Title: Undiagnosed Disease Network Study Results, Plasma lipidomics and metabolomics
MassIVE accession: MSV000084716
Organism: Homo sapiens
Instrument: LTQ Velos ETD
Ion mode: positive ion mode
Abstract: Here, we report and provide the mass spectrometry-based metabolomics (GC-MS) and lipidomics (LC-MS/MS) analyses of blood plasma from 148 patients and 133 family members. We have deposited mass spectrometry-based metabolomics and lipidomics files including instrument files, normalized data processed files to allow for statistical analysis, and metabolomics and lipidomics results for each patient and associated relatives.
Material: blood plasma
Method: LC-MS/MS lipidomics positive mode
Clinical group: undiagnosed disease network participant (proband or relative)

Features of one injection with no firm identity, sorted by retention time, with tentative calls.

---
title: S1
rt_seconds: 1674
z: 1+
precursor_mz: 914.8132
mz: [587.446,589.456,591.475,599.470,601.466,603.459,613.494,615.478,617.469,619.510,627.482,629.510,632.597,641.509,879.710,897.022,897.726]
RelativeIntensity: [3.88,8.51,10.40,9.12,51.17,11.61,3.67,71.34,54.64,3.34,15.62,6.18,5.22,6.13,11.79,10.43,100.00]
Best ion formula, uncertain: C58H108NO6+. Some main peaks are unassigned, so the spectrum may be mixed.

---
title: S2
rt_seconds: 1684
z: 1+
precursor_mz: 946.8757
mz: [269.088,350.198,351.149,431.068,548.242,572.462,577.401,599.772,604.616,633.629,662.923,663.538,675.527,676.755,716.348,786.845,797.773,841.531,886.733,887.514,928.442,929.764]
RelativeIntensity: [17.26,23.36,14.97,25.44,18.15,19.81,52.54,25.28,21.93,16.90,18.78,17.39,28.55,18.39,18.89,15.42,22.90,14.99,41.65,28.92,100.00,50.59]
Best ion formula, uncertain: C60H116NO6+.

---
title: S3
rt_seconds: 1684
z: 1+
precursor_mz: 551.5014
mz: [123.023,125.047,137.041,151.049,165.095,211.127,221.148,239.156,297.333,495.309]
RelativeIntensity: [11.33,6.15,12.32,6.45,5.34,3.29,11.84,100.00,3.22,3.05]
Composition C35H67O4+; not identified further. This scan alone may not settle the call. Some main peaks are unassigned, so the spectrum may be mixed.
